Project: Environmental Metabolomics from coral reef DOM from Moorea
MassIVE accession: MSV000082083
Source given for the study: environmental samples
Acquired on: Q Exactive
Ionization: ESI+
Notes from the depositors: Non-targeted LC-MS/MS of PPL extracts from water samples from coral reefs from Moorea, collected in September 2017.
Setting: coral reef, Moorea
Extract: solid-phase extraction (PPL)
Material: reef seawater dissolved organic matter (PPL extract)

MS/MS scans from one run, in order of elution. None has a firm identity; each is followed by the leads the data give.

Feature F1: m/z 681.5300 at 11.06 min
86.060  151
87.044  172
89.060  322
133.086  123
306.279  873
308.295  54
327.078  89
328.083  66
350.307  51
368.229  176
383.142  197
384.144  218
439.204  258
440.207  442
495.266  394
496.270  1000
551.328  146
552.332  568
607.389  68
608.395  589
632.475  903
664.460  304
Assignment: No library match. No confident formula. Small ions: 133.086 C6H13O3+, 89.060 C4H9O2+, 87.044 C4H7O2+, 86.060 C4H8NO+.

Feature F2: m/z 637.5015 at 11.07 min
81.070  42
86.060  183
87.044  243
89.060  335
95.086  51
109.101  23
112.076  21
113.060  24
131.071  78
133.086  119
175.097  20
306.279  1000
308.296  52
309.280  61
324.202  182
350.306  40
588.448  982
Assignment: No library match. No confident formula. Small ions: 133.086 C6H13O3+, 131.071 C6H11O3+, 95.086 C7H11+, 89.060 C4H9O2+, 87.044 C4H7O2+, 86.060 C4H8NO+.

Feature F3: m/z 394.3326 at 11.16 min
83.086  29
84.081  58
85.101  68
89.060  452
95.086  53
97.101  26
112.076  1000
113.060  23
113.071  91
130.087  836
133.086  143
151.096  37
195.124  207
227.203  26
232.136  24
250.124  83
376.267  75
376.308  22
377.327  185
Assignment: Ion C24H44NO3+, likely [M+H]+ of C24H43NO3; structure open.
Assigned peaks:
  84.081 C5H10N+
  85.101 C6H13+
  95.086 C7H11+
  112.076 C6H10NO+
  130.087 C6H12NO2+

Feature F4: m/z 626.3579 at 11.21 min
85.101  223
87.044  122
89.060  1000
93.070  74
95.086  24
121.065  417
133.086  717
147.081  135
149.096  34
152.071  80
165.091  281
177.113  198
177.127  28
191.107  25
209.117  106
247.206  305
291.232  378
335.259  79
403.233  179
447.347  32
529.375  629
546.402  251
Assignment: Ion formula probably C29H56NO11S+.
Assigned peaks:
  85.101 C6H13+
  87.044 C4H7O2+
  89.060 C4H9O2+
  93.070 C7H9+
  121.065 C8H9O+
  133.086 C6H13O3+
  147.081 C10H11O+
  152.071 C8H10NO2+
  165.091 C10H13O2+
  177.113 C8H17O4+
  209.117 C12H17O3+
  247.206 C17H27O+
  291.232 C19H31O2+
  335.259 C21H35O3+
  403.233 C20H35O8+
  529.375 C29H53O8+
  546.402 C29H56NO8+

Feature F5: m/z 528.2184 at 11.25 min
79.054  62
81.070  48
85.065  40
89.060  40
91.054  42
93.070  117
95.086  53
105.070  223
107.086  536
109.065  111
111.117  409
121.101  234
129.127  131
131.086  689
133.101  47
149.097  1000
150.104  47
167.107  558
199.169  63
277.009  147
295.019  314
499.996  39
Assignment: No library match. Ranked ion formulas (unconfirmed): C23H34N3O11+ (score 0.09, explains 100%). Small ions: 167.107 C10H15O2+, 149.097 C10H13O+, 131.086 C10H11+, 129.127 C8H17O+, 121.101 C9H13+, 111.117 C8H15+, 109.065 C7H9O+, 107.086 C8H11+, 105.070 C8H9+, 95.086 C7H11+, 93.070 C7H9+, 79.054 C6H7+.

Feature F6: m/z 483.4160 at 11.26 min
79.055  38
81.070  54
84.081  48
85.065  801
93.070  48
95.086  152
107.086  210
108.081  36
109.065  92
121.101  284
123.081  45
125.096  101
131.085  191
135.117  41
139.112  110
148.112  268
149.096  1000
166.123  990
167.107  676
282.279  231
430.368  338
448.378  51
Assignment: Ion C28H55N2O4+, likely [M+NH4]+ of C28H51NO4; structure open.
Assigned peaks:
  81.070 C6H9+
  84.081 C5H10N+
  85.065 C5H9O+
  93.070 C7H9+
  95.086 C7H11+
  107.086 C8H11+
  109.065 C7H9O+
  121.101 C9H13+
  123.081 C8H11O+
  125.096 C8H13O+
  131.085 C10H11+
  135.117 C10H15+
  139.112 C9H15O+
  148.112 C10H14N+
  149.096 C10H13O+
  166.123 C10H16NO+
  167.107 C10H15O2+
  282.279 C18H36NO+
  430.368 C28H48NO2+
  448.378 C28H50NO3+

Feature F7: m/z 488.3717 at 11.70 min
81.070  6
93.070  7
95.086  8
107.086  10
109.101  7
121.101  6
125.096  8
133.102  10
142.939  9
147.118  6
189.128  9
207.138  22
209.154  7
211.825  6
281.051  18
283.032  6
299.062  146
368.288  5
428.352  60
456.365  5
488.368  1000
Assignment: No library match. No confident formula. Losses from the precursor: C2H4O2 to 428.352. Small ions: 133.102 C10H13+, 125.096 C8H13O+, 107.086 C8H11+, 95.086 C7H11+, 93.070 C7H9+.

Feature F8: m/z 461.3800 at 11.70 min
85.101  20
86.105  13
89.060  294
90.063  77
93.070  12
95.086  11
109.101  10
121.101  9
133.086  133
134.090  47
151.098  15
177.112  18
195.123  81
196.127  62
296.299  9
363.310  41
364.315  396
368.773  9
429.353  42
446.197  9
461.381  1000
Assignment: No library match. No confident formula. Losses from the precursor: CH4O to 429.353. Small ions: 133.086 C6H13O3+, 89.060 C4H9O2+, 85.101 C6H13+.
